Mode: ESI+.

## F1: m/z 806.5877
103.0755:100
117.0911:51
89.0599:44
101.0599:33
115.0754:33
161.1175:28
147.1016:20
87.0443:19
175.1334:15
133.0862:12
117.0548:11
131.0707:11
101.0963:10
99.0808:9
Best ion formula, uncertain: C39H84NO15+. Confidence 0.65. Elutes at 5.1 min.
Assigned peaks: 175.1334 C9H19O3+ | 161.1175 C8H17O3+ | 147.1016 C7H15O3+ | 131.0707 C6H11O3+ | 117.0911 C6H13O2+ | 117.0548 C5H9O3+ | 115.0754 C6H11O2+ | 103.0755 C5H11O2+ | 101.0963 C6H13O+ | 101.0599 C5H9O2+ | 99.0808 C6H11O+ | 89.0599 C4H9O2+ | 87.0443 C4H7O2+

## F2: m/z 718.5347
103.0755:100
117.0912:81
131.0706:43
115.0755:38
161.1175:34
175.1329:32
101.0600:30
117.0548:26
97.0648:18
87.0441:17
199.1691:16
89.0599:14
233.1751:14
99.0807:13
Ion C35H76NO13+, likely [M+NH4]+ of C35H72O13; structure open. Confidence 0.86. Elutes at 5.3 min.
Ranked candidates for C35H72O13 [M+NH4]+: CC(O)COC(C)COC(C)COC(C)COC(C)COC(C)COC(C)COC(C)COC(C)COC(C)COC(C)COCCO (in silico) 0.13 | CC(CO)OCC(C)OCC(C)OCC(C)OCC(C)OCC(C)OCC(C)OCC(C)OCC(C)OCC(C)OCC(C)OCCO (in silico) 0.05 | not listed 0.82
Assigned peaks: 233.1751 C12H25O4+ | 199.1691 C12H23O2+ | 175.1329 C9H19O3+ | 161.1175 C8H17O3+ | 131.0706 C6H11O3+ | 117.0912 C6H13O2+ | 117.0548 C5H9O3+ | 115.0755 C6H11O2+ | 103.0755 C5H11O2+ | 101.0600 C5H9O2+ | 99.0807 C6H11O+ | 97.0648 C6H9O+ | 89.0599 C4H9O2+ | 87.0441 C4H7O2+

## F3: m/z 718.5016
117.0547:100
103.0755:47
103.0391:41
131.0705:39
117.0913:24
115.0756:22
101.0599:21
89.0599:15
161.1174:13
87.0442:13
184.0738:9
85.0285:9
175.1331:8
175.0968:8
Tentative formulas, best first: C38H73NO9P+, score 0.46; C40H68N3O8+, score 0.13. By mass alone: 161.1174 C8H17O3+, 131.0705 C6H11O3+, 117.0913 C6H13O2+, 117.0547 C5H9O3+, 115.0756 C6H11O2+, 103.0755 C5H11O2+, 103.0391 C4H7O3+, 101.0599 C5H9O2+, 89.0599 C4H9O2+, 87.0442 C4H7O2+, 85.0285 C4H5O2+. Commonly read as 89.0599 (polyethylene glycol unit), though other structures fit. Elutes at 5.1 min.

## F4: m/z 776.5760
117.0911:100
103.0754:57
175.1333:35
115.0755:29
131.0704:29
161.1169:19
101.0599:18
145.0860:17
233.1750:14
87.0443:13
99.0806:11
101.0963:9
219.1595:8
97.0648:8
Ion C38H82NO14+, likely [M+NH4]+ of C38H78O14; structure open. Confidence 0.77. Elutes at 5.4 min.
Ranked candidates for C38H78O14 [M+NH4]+: CCOCC(O)COC(C)COC(C)COC(C)COC(C)COC(C)COC(C)COC(C)COC(C)COC(C)COC(C)COC(C)CO 0.13 | CC(O)COC(C)COC(C)COC(C)COC(C)COC(C)COC(C)COC(C)COC(C)COC(C)COC(C)COC(C)COCCO (in silico) 0.08 | CC(CO)OCC(C)OCC(C)OCC(C)OCC(C)OCC(C)OCC(C)OCC(C)OCC(C)OCC(C)OCC(C)OCC(C)OCCO (in silico) 0.06 | not listed 0.73
Assigned peaks: 233.1750 C12H25O4+ | 219.1595 C11H23O4+ | 175.1333 C9H19O3+ | 161.1169 C8H17O3+ | 145.0860 C7H13O3+ | 131.0704 C6H11O3+ | 117.0911 C6H13O2+ | 115.0755 C6H11O2+ | 103.0754 C5H11O2+ | 101.0963 C6H13O+ | 101.0599 C5H9O2+ | 99.0806 C6H11O+ | 97.0648 C6H9O+ | 87.0443 C4H7O2+

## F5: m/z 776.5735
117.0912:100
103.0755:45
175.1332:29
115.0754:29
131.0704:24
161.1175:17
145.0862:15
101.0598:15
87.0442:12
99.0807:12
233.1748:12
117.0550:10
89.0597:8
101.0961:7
Ion C38H82NO14+, likely [M+NH4]+ of C38H78O14; structure open. Confidence 0.77. Elutes at 5.4 min.
Ranked candidates for C38H78O14 [M+NH4]+: CCOCC(O)COC(C)COC(C)COC(C)COC(C)COC(C)COC(C)COC(C)COC(C)COC(C)COC(C)COC(C)CO 0.13 | CC(O)COC(C)COC(C)COC(C)COC(C)COC(C)COC(C)COC(C)COC(C)COC(C)COC(C)COC(C)COCCO (in silico) 0.08 | CC(CO)OCC(C)OCC(C)OCC(C)OCC(C)OCC(C)OCC(C)OCC(C)OCC(C)OCC(C)OCC(C)OCC(C)OCCO (in silico) 0.06 | not listed 0.73
Assigned peaks: 233.1748 C12H25O4+ | 175.1332 C9H19O3+ | 161.1175 C8H17O3+ | 145.0862 C7H13O3+ | 131.0704 C6H11O3+ | 117.0912 C6H13O2+ | 117.0550 C5H9O3+ | 115.0754 C6H11O2+ | 103.0755 C5H11O2+ | 101.0961 C6H13O+ | 101.0598 C5H9O2+ | 99.0807 C6H11O+ | 89.0597 C4H9O2+ | 87.0442 C4H7O2+

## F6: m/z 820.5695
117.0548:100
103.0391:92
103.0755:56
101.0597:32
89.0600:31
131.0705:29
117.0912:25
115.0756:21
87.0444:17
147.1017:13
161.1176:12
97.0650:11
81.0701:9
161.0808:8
By mass alone: 161.1176 C8H17O3+, 147.1017 C7H15O3+, 131.0705 C6H11O3+, 117.0912 C6H13O2+, 117.0548 C5H9O3+, 115.0756 C6H11O2+, 103.0755 C5H11O2+, 103.0391 C4H7O3+, 101.0597 C5H9O2+, 97.0650 C6H9O+, 89.0600 C4H9O2+, 87.0444 C4H7O2+, 81.0701 C6H9+. Commonly read as 89.0600 (polyethylene glycol unit), though other structures fit. Elutes at 5.3 min.

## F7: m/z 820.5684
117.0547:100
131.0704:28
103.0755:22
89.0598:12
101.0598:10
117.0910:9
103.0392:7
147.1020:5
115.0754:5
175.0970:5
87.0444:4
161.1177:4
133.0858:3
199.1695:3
By mass alone: 147.1020 C7H15O3+, 131.0704 C6H11O3+, 117.0910 C6H13O2+, 117.0547 C5H9O3+, 103.0755 C5H11O2+, 103.0392 C4H7O3+, 101.0598 C5H9O2+, 89.0598 C4H9O2+. Elutes at 5.2 min.

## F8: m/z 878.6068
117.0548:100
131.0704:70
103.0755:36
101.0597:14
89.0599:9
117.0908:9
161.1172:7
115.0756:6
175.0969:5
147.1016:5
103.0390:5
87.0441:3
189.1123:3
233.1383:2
Best ion formula, uncertain: C42H88NO17+. The call may need more than this one scan. Confidence 0.71. Elutes at 5.4 min.
Ranked candidates for C42H84O17 [M+NH4]+: CCCCCCCCCCCC(=O)OCCOCCOCCOCCOCCOCCOCCOCCOCCOCCOCCOCCOCCOCCOCCO 0.47 | not listed 0.53
Assigned peaks: 175.0969 C8H15O4+ | 161.1172 C8H17O3+ | 147.1016 C7H15O3+ | 131.0704 C6H11O3+ | 117.0908 C6H13O2+ | 117.0548 C5H9O3+ | 115.0756 C6H11O2+ | 103.0755 C5H11O2+ | 103.0390 C4H7O3+ | 101.0597 C5H9O2+ | 89.0599 C4H9O2+

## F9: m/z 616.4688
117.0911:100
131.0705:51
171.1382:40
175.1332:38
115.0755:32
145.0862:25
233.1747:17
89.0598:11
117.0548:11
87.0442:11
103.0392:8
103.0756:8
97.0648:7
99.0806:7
Tentative formulas, best first: C34H67NO6P+, score 0.22. By mass alone: 171.1382 C10H19O2+, 145.0862 C7H13O3+, 131.0705 C6H11O3+, 117.0911 C6H13O2+, 117.0548 C5H9O3+, 115.0755 C6H11O2+, 103.0756 C5H11O2+, 103.0392 C4H7O3+, 99.0806 C6H11O+, 97.0648 C6H9O+, 89.0598 C4H9O2+, 87.0442 C4H7O2+. Elutes at 5.0 min.

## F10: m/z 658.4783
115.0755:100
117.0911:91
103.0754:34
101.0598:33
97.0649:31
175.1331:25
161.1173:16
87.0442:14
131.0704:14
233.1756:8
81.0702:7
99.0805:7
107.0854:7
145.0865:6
By mass alone: 161.1173 C8H17O3+, 145.0865 C7H13O3+, 131.0704 C6H11O3+, 117.0911 C6H13O2+, 115.0755 C6H11O2+, 107.0854 C8H11+, 103.0754 C5H11O2+, 101.0598 C5H9O2+, 99.0805 C6H11O+, 97.0649 C6H9O+, 87.0442 C4H7O2+, 81.0702 C6H9+. Elutes at 5.0 min.

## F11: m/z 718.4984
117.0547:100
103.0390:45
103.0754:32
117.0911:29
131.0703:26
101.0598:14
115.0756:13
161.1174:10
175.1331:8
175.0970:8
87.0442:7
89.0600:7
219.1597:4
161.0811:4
Ion C34H72NO14+, likely [M+NH4]+ of C34H68O14; structure open. This scan alone may not settle the call. Confidence 0.75. Elutes at 5.0 min.
Assigned peaks: 219.1597 C11H23O4+ | 175.1331 C9H19O3+ | 175.0970 C8H15O4+ | 161.1174 C8H17O3+ | 161.0811 C7H13O4+ | 131.0703 C6H11O3+ | 117.0911 C6H13O2+ | 117.0547 C5H9O3+ | 115.0756 C6H11O2+ | 103.0754 C5H11O2+ | 103.0390 C4H7O3+ | 101.0598 C5H9O2+ | 89.0600 C4H9O2+ | 87.0442 C4H7O2+

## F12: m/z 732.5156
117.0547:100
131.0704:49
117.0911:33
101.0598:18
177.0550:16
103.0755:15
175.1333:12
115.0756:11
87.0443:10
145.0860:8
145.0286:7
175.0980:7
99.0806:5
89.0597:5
Tentative formulas, best first: C41H70N3O8+, score 0.09. By mass alone: 145.0860 C7H13O3+, 131.0704 C6H11O3+, 117.0911 C6H13O2+, 117.0547 C5H9O3+, 115.0756 C6H11O2+, 103.0755 C5H11O2+, 101.0598 C5H9O2+, 99.0806 C6H11O+, 87.0443 C4H7O2+. Elutes at 5.3 min.

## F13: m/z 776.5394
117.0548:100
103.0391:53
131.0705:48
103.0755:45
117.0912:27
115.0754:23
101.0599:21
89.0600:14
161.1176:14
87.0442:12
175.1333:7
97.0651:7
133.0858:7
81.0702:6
Best ion formula, uncertain: C37H78NO15+. Confidence 0.80. Elutes at 5.3 min.
Assigned peaks: 175.1333 C9H19O3+ | 161.1176 C8H17O3+ | 131.0705 C6H11O3+ | 117.0912 C6H13O2+ | 117.0548 C5H9O3+ | 115.0754 C6H11O2+ | 103.0755 C5H11O2+ | 103.0391 C4H7O3+ | 101.0599 C5H9O2+ | 97.0651 C6H9O+ | 89.0600 C4H9O2+ | 87.0442 C4H7O2+ | 81.0702 C6H9+

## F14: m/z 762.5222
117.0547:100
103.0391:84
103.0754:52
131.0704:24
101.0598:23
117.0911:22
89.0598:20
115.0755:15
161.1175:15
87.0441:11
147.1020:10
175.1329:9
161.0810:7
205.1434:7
Ion C36H76NO15+, likely [M+NH4]+ of C36H72O15; structure open. This scan alone may not settle the call. Confidence 0.74. Elutes at 5.0 min.
Assigned peaks: 205.1434 C10H21O4+ | 175.1329 C9H19O3+ | 161.1175 C8H17O3+ | 161.0810 C7H13O4+ | 147.1020 C7H15O3+ | 131.0704 C6H11O3+ | 117.0911 C6H13O2+ | 117.0547 C5H9O3+ | 115.0755 C6H11O2+ | 103.0754 C5H11O2+ | 103.0391 C4H7O3+ | 101.0598 C5H9O2+ | 89.0598 C4H9O2+ | 87.0441 C4H7O2+

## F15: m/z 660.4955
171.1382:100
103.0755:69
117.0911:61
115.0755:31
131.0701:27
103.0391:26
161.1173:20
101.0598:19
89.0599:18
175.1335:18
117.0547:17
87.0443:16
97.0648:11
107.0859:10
Tentative formulas, best first: C36H71NO7P+, score 0.34. By mass alone: 171.1382 C10H19O2+, 161.1173 C8H17O3+, 117.0911 C6H13O2+, 117.0547 C5H9O3+, 115.0755 C6H11O2+, 107.0859 C8H11+, 103.0755 C5H11O2+, 103.0391 C4H7O3+, 101.0598 C5H9O2+, 97.0648 C6H9O+, 89.0599 C4H9O2+, 87.0443 C4H7O2+. Commonly read as 89.0599 (polyethylene glycol unit), though other structures fit. Elutes at 5.0 min.

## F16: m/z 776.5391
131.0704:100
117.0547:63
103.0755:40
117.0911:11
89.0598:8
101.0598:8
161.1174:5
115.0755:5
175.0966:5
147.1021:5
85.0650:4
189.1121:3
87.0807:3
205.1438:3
Best ion formula, uncertain: C37H78NO15+. Confidence 0.80. Elutes at 5.2 min.
Assigned peaks: 175.0966 C8H15O4+ | 161.1174 C8H17O3+ | 147.1021 C7H15O3+ | 131.0704 C6H11O3+ | 117.0911 C6H13O2+ | 117.0547 C5H9O3+ | 115.0755 C6H11O2+ | 103.0755 C5H11O2+ | 101.0598 C5H9O2+ | 89.0598 C4H9O2+

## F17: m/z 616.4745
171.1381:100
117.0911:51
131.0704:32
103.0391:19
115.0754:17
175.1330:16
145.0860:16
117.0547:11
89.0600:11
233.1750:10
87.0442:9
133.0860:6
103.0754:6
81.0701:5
Tentative formulas, best first: C41H62NO3+, score 0.48. By mass alone: 171.1381 C10H19O2+, 145.0860 C7H13O3+, 131.0704 C6H11O3+, 117.0911 C6H13O2+, 117.0547 C5H9O3+, 115.0754 C6H11O2+, 103.0754 C5H11O2+, 103.0391 C4H7O3+, 89.0600 C4H9O2+, 87.0442 C4H7O2+. Elutes at 5.0 min.

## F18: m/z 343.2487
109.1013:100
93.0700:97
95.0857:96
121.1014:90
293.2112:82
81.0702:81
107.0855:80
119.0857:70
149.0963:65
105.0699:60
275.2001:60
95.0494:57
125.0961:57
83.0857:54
Ion C19H35O5+, likely [M+H]+ of C19H34O5; structure open. Confidence 0.82. Elutes at 5.1 min.
Assigned peaks: 293.2112 C18H29O3+ (loss of CH6O2) | 275.2001 C18H27O2+ (loss of CH8O3) | 149.0963 C10H13O+ | 125.0961 C8H13O+ | 121.1014 C9H13+ | 119.0857 C9H11+ | 109.1013 C8H13+ | 107.0855 C8H11+ | 105.0699 C8H9+ | 95.0857 C7H11+ | 95.0494 C6H7O+ | 93.0700 C7H9+ | 83.0857 C6H11+ | 81.0702 C6H9+

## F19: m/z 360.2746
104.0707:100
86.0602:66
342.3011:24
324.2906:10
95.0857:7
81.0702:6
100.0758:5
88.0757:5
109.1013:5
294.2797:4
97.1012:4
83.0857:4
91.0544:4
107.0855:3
Best ion formula, uncertain: C19H38NO5+. Confidence 0.58. Elutes at 5.2 min.
Assigned peaks: 109.1013 C8H13+ | 104.0707 C4H10NO2+ | 100.0758 C5H10NO+ | 95.0857 C7H11+ | 88.0757 C4H10NO+ | 86.0602 C4H8NO+ | 81.0702 C6H9+

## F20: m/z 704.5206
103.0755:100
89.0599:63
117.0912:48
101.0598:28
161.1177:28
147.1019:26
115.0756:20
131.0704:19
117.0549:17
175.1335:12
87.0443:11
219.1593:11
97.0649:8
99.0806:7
Ion C34H74NO13+, likely [M+NH4]+ of C34H70O13; structure open. Confidence 0.71. Elutes at 5.0 min.
Assigned peaks: 219.1593 C11H23O4+ | 175.1335 C9H19O3+ | 161.1177 C8H17O3+ | 147.1019 C7H15O3+ | 131.0704 C6H11O3+ | 117.0912 C6H13O2+ | 117.0549 C5H9O3+ | 115.0756 C6H11O2+ | 103.0755 C5H11O2+ | 101.0598 C5H9O2+ | 99.0806 C6H11O+ | 97.0649 C6H9O+ | 89.0599 C4H9O2+ | 87.0443 C4H7O2+

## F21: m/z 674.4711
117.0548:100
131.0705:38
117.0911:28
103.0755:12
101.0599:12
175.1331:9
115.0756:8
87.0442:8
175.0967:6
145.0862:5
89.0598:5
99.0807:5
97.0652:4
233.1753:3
Ion C32H68NO13+, likely [M+NH4]+ of C32H64O13; structure open. This scan alone may not settle the call. Confidence 0.78. Elutes at 5.0 min.
Assigned peaks: 175.1331 C9H19O3+ | 175.0967 C8H15O4+ | 145.0862 C7H13O3+ | 131.0705 C6H11O3+ | 117.0911 C6H13O2+ | 117.0548 C5H9O3+ | 115.0756 C6H11O2+ | 103.0755 C5H11O2+ | 101.0599 C5H9O2+ | 99.0807 C6H11O+ | 89.0598 C4H9O2+ | 87.0442 C4H7O2+

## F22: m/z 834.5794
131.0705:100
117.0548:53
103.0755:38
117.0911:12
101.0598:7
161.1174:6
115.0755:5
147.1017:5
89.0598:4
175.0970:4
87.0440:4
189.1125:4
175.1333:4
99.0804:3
By mass alone: 161.1174 C8H17O3+, 131.0705 C6H11O3+, 117.0911 C6H13O2+, 117.0548 C5H9O3+, 103.0755 C5H11O2+, 101.0598 C5H9O2+. Elutes at 5.4 min.

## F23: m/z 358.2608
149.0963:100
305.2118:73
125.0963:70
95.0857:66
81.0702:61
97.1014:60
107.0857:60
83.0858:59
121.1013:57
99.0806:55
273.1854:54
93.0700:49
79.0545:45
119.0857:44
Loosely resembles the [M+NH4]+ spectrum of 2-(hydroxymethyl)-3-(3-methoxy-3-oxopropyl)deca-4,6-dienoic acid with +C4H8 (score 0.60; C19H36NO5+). Tentative formulas, best first: C19H36NO5+, score 0.43. By mass alone: 149.0963 C10H13O+, 125.0963 C8H13O+, 121.1013 C9H13+, 119.0857 C9H11+, 107.0857 C8H11+, 99.0806 C6H11O+, 97.1014 C7H13+, 95.0857 C7H11+, 93.0700 C7H9+, 83.0858 C6H11+, 81.0702 C6H9+, 79.0545 C6H7+. Elutes at 5.3 min.

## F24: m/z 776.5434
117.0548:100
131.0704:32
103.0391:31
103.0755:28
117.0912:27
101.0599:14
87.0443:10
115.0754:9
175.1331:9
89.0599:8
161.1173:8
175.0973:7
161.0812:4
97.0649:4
By mass alone: 161.1173 C8H17O3+, 131.0704 C6H11O3+, 117.0912 C6H13O2+, 117.0548 C5H9O3+, 115.0754 C6H11O2+, 103.0755 C5H11O2+, 103.0391 C4H7O3+, 101.0599 C5H9O2+, 89.0599 C4H9O2+, 87.0443 C4H7O2+. Elutes at 5.3 min.

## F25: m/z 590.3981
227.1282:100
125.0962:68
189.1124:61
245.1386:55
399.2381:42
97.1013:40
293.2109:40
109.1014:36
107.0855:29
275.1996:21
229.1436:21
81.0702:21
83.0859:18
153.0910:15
By mass alone: 125.0962 C8H13O+, 109.1014 C8H13+, 107.0855 C8H11+, 97.1013 C7H13+, 83.0859 C6H11+, 81.0702 C6H9+. Elutes at 5.0 min.

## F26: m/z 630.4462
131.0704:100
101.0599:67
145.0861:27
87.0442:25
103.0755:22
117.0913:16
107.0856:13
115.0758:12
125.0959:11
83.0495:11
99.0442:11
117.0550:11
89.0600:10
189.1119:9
Ion C30H64NO12+, likely [M+NH4]+ of C30H60O12; structure open. Confidence 0.77. Elutes at 5.0 min.
Assigned peaks: 189.1119 C9H17O4+ | 145.0861 C7H13O3+ | 131.0704 C6H11O3+ | 125.0959 C8H13O+ | 117.0913 C6H13O2+ | 117.0550 C5H9O3+ | 115.0758 C6H11O2+ | 107.0856 C8H11+ | 103.0755 C5H11O2+ | 101.0599 C5H9O2+ | 99.0442 C5H7O2+ | 89.0600 C4H9O2+ | 87.0442 C4H7O2+ | 83.0495 C5H7O+

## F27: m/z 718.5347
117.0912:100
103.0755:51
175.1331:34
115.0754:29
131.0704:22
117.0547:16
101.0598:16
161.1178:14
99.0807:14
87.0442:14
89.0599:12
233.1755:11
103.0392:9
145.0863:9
Ion C35H76NO13+, likely [M+NH4]+ of C35H72O13; structure open. Confidence 0.88. Elutes at 5.1 min.
Ranked candidates for C35H72O13 [M+NH4]+: CC(O)COC(C)COC(C)COC(C)COC(C)COC(C)COC(C)COC(C)COC(C)COC(C)COC(C)COCCO (in silico) 0.13 | CC(CO)OCC(C)OCC(C)OCC(C)OCC(C)OCC(C)OCC(C)OCC(C)OCC(C)OCC(C)OCC(C)OCCO (in silico) 0.05 | not listed 0.82
Assigned peaks: 233.1755 C12H25O4+ | 175.1331 C9H19O3+ | 161.1178 C8H17O3+ | 145.0863 C7H13O3+ | 131.0704 C6H11O3+ | 117.0912 C6H13O2+ | 117.0547 C5H9O3+ | 115.0754 C6H11O2+ | 103.0755 C5H11O2+ | 103.0392 C4H7O3+ | 101.0598 C5H9O2+ | 99.0807 C6H11O+ | 89.0599 C4H9O2+ | 87.0442 C4H7O2+

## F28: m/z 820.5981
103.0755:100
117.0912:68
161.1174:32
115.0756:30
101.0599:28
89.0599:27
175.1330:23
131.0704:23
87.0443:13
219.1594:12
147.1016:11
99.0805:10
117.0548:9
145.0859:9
Best ion formula, uncertain: C40H86NO15+. Confidence 0.53. Elutes at 5.4 min.
Ranked candidates for C40H82O15 [M+NH4]+: CC(CO)OCC(C)OCC(C)OCC(C)OCC(C)OCC(C)OCC(C)OCC(C)OCC(C)OCC(C)OCC(C)OCC(C)OCCOCCO (in silico) 0.10 | not listed 0.90
Assigned peaks: 219.1594 C11H23O4+ | 175.1330 C9H19O3+ | 161.1174 C8H17O3+ | 147.1016 C7H15O3+ | 145.0859 C7H13O3+ | 131.0704 C6H11O3+ | 117.0912 C6H13O2+ | 117.0548 C5H9O3+ | 115.0756 C6H11O2+ | 103.0755 C5H11O2+ | 101.0599 C5H9O2+ | 99.0805 C6H11O+ | 89.0599 C4H9O2+ | 87.0443 C4H7O2+

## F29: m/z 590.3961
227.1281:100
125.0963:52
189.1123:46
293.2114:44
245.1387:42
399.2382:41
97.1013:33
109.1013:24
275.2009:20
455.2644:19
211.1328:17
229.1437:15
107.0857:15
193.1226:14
By mass alone: 125.0963 C8H13O+, 109.1013 C8H13+, 107.0857 C8H11+, 97.1013 C7H13+. Elutes at 5.1 min.

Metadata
Organism listed for the study: Homo sapiens
Acquired on: Q Exactive
Run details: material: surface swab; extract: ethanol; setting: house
Project: Homechem LCMS data
Tags: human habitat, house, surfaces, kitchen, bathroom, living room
